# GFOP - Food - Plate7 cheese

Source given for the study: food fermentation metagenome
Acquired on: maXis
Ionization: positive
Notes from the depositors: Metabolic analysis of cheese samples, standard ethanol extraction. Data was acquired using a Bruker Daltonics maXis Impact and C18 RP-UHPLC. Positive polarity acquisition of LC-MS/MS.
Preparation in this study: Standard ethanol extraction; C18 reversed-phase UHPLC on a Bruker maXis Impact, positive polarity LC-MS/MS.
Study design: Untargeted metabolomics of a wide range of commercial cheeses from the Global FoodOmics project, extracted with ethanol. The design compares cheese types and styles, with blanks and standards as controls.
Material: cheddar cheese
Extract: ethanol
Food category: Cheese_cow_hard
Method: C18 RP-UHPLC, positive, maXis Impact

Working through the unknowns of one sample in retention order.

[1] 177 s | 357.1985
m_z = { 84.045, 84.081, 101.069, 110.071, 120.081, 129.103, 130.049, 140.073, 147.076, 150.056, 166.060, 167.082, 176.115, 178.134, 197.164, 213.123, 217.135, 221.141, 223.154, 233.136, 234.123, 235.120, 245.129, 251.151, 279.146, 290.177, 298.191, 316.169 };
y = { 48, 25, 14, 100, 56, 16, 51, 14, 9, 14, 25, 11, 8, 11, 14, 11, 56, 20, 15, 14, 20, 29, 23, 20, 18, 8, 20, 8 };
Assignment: By mass alone: 130.049 C5H8NO3+, 120.081 C8H10N+, 84.081 C5H10N+, 84.045 C4H6NO+. Possible markers: 120.081 (phenylalanine immonium), 84.081 (lysine or pipecolate immonium), 84.045 (glutamate or glutamine fragment).

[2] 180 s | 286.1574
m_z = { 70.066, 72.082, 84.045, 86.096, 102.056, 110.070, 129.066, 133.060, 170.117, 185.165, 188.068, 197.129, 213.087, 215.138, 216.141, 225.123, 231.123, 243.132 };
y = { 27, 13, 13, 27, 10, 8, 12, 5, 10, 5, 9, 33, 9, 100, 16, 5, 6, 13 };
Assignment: By mass alone: 110.070 C5H8N3+, 86.096 C5H12N+, 84.045 C4H6NO+, 70.066 C4H8N+. Possible markers: 86.096 (leucine or isoleucine immonium), 70.066 (proline immonium).

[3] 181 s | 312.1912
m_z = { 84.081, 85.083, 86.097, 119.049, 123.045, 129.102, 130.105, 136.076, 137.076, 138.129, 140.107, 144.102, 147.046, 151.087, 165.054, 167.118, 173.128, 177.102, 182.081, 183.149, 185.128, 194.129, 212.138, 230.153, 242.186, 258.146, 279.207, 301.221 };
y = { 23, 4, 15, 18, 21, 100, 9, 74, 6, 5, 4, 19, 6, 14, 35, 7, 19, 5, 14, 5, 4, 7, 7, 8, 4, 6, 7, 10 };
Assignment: Ion formula probably C15H26N3O4+. Class: Carboxylic acids and derivatives. Confidence 0.65.
Candidates for C15H22N2O4 [M+NH4]+, with the chance of each: 8% 2-(6-aminohexanoylamino)-3-(4-hydroxyphenyl)propanoic acid, NCCCCCC(=O)NC(Cc1ccc(O)cc1)C(=O)O; 4% Ile-Tyr, CCC(C)C(N)C(=O)NC(Cc1ccc(O)cc1)C(=O)O; 4% H-Leu-Tyr-OH, CC(C)CC(N)C(=O)NC(Cc1ccc(O)cc1)C(=O)O; 84% something else
Peak assignments: 84.081 = C5H10N+; 86.097 = C5H12N+; 119.049 = C8H7O+; 123.045 = C7H7O2+; 129.102 = C6H13N2O+; 136.076 = C8H10NO+; 140.107 = C8H14NO+; 144.102 = C7H14NO2+; 151.087 = C8H11N2O+; 165.054 = C9H9O3+; 167.118 = C9H15N2O+; 173.128 = C8H17N2O2+; 177.102 = C10H13N2O+; 182.081 = C9H12NO3+; 183.149 = C10H19N2O+; 185.128 = C9H17N2O2+; 194.129 = C10H16N3O+; 212.138 = C10H18N3O2+; 242.186 = C12H24N3O2+ loss of C3H2O2

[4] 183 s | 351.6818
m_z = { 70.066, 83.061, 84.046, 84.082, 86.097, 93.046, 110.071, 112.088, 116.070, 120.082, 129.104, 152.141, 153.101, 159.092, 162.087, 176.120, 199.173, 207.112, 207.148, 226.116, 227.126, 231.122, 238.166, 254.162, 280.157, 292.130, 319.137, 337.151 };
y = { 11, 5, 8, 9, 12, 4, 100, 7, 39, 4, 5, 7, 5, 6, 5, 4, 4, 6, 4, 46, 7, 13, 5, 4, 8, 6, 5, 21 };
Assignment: By mass alone: 116.070 C5H10NO2+, 86.097 C5H12N+, 70.066 C4H8N+.

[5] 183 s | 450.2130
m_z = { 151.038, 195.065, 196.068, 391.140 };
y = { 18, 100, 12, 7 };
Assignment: Likely formula C23H32NO8 ([M]+, ion C23H32NO8+). Class: Benzene and substituted derivatives. Confidence 0.85.
Candidates for C23H32NO8 [M]+, with the chance of each: 20% COc1cc(C(O)C(CO)Oc2ccc(C(=O)OCC[N+](C)(C)C)cc2OC)ccc1O (in silico); 80% something else
Peak assignments: 151.038 = C8H7O3+; 195.065 = C10H11O4+; 391.140 = C20H23O8+ loss of C3H9N

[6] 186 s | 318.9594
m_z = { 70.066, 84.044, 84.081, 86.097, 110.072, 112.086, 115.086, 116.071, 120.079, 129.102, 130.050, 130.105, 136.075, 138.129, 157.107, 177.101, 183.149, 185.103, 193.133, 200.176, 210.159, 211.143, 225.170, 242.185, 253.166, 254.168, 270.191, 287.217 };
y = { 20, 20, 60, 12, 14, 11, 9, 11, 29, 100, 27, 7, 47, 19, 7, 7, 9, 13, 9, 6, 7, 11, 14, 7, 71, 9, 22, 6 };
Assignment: By mass alone: 116.071 C5H10NO2+, 115.086 C5H11N2O+, 112.086 C5H10N3+, 86.097 C5H12N+, 84.081 C5H10N+, 84.044 C4H6NO+. Possible markers: 84.081 (lysine or pipecolate immonium), 84.044 (glutamate or glutamine fragment).

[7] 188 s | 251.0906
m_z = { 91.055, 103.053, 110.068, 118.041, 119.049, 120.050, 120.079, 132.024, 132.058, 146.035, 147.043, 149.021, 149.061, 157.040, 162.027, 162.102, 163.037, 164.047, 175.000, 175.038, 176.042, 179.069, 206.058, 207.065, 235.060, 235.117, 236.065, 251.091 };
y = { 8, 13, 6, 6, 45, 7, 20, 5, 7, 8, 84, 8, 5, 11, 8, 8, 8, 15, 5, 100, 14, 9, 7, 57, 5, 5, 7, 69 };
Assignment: Neutral losses: C5H8O4 to 119.049. By mass alone: 103.053 C8H7+, 91.055 C7H7+.

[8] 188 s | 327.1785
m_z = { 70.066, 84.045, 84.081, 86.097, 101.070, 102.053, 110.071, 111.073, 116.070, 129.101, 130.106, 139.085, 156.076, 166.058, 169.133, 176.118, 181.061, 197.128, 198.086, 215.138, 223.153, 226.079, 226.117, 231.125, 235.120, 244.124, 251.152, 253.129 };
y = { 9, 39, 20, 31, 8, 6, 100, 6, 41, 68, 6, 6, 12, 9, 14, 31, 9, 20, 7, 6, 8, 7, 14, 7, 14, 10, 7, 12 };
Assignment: By mass alone: 156.076 C6H10N3O2+, 116.070 C5H10NO2+, 110.071 C5H8N3+, 101.070 C4H9N2O+, 86.097 C5H12N+, 84.081 C5H10N+, 84.045 C4H6NO+, 70.066 C4H8N+. Possible markers: 110.071 (histidine immonium), 86.097 (leucine or isoleucine immonium), 84.081 (lysine or pipecolate immonium).

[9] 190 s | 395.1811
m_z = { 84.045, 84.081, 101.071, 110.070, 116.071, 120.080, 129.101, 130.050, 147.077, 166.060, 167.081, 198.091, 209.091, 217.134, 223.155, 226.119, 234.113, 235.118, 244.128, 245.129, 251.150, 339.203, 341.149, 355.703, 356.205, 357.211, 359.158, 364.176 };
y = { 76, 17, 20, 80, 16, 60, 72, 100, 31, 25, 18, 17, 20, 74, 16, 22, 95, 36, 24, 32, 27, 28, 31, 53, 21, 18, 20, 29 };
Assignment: Neutral losses: 2 H2O to 359.158, 3 H2O to 341.149. By mass alone: 130.050 C5H8NO3+, 120.080 C8H10N+, 116.071 C5H10NO2+, 110.070 C5H8N3+, 101.071 C4H9N2O+, 84.081 C5H10N+, 84.045 C4H6NO+. Possible markers: 120.080 (phenylalanine immonium), 110.070 (histidine immonium), 84.081 (lysine or pipecolate immonium).

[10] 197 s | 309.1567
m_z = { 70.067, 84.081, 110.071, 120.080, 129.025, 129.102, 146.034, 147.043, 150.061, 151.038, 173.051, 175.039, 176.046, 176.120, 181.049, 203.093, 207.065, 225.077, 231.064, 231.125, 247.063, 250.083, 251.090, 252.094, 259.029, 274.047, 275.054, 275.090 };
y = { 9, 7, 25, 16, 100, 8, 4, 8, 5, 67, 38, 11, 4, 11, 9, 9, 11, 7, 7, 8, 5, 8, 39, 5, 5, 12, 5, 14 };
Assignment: By mass alone: 120.080 C8H10N+, 84.081 C5H10N+. Possible markers: 120.080 (phenylalanine immonium).

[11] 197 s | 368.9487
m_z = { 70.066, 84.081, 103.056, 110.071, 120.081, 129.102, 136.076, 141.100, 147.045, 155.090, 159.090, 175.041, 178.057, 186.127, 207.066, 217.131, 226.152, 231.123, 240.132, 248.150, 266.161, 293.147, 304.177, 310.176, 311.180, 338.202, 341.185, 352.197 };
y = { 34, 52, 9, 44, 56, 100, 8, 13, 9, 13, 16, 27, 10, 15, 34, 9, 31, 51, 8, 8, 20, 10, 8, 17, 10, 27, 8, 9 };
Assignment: By mass alone: 159.090 C10H11N2+, 136.076 C8H10NO+, 120.081 C8H10N+, 84.081 C5H10N+. Possible markers: 159.090 (tryptophan immonium), 120.081 (phenylalanine immonium), 84.081 (lysine or pipecolate immonium).

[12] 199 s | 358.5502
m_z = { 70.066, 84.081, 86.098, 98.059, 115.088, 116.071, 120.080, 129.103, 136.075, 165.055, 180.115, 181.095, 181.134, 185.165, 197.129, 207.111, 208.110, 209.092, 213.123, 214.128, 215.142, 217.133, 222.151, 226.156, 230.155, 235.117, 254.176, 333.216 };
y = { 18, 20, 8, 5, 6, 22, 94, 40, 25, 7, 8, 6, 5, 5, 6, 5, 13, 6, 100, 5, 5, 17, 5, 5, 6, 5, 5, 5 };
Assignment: By mass alone: 129.103 C6H13N2O+, 120.080 C8H10N+, 116.071 C5H10NO2+, 84.081 C5H10N+. Possible markers: 120.080 (phenylalanine immonium), 84.081 (lysine or pipecolate immonium).

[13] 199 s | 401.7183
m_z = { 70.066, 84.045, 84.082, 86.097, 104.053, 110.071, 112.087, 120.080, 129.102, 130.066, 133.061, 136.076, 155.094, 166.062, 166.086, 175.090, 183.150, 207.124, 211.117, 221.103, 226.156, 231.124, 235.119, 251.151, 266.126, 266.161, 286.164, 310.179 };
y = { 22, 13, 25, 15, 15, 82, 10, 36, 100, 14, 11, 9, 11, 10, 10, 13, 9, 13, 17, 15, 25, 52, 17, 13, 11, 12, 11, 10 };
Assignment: By mass alone: 136.076 C8H10NO+, 129.102 C6H13N2O+, 120.080 C8H10N+, 86.097 C5H12N+, 84.082 C5H10N+, 84.045 C4H6NO+. Possible markers: 120.080 (phenylalanine immonium), 86.097 (leucine or isoleucine immonium), 84.082 (lysine or pipecolate immonium).

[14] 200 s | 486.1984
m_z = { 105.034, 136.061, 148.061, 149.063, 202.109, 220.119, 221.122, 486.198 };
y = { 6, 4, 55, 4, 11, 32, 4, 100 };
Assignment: Ion formula probably C23H28N5O7+. Confidence 0.90.
Peak assignments: 105.034 = C7H5O+; 136.061 = C5H6N5+; 148.061 = C6H6N5+; 202.109 = C10H12N5+; 220.119 = C10H14N5O+; 486.198 = precursor

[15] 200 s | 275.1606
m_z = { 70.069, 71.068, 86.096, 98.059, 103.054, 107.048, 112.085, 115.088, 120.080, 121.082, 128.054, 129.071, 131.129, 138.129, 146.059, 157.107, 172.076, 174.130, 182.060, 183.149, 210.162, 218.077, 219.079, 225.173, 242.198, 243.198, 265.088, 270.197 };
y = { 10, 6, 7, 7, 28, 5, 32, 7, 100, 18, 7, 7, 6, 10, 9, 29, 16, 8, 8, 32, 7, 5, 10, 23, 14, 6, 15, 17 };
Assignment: By mass alone: 157.107 C6H13N4O+, 86.096 C5H12N+.

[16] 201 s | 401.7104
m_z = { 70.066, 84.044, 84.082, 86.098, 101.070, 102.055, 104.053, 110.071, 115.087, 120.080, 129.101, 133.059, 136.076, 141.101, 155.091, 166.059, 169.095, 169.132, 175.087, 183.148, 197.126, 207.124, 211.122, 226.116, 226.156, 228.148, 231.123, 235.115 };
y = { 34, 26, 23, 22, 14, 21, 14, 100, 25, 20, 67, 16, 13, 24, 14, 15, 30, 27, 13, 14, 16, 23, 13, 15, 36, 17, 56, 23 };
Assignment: By mass alone: 136.076 C8H10NO+, 120.080 C8H10N+, 115.087 C5H11N2O+, 102.055 C4H8NO2+, 101.070 C4H9N2O+, 84.044 C4H6NO+. Possible markers: 120.080 (phenylalanine immonium), 84.044 (glutamate or glutamine fragment).

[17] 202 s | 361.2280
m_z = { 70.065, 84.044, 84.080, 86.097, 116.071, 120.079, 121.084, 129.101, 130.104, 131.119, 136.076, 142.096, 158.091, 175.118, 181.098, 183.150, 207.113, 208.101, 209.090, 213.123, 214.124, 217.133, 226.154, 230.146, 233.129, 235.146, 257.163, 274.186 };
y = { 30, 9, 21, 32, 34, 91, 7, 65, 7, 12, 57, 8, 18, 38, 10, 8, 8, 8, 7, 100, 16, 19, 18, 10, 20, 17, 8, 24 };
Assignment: By mass alone: 136.076 C8H10NO+, 116.071 C5H10NO2+, 84.080 C5H10N+, 84.044 C4H6NO+, 70.065 C4H8N+. Possible markers: 136.076 (tyrosine immonium), 84.080 (lysine or pipecolate immonium), 70.065 (proline immonium).

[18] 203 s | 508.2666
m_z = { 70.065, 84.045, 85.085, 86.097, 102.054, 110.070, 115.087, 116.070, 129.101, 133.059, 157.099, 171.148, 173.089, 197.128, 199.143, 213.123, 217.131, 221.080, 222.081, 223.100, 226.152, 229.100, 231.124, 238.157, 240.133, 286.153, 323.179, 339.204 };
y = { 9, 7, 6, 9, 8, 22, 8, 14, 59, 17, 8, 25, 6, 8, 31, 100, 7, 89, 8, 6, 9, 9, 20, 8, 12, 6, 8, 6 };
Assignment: By mass alone: 116.070 C5H10NO2+, 115.087 C5H11N2O+, 110.070 C5H8N3+, 102.054 C4H8NO2+, 70.065 C4H8N+. Possible markers: 110.070 (histidine immonium).

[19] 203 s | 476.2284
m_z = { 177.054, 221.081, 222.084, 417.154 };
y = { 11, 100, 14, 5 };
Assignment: Ion formula probably C25H34NO8+. Confidence 0.62.
Peak assignments: 177.054 = C10H9O3+; 221.081 = C12H13O4+; 417.154 = C22H25O8+ loss of C3H9N
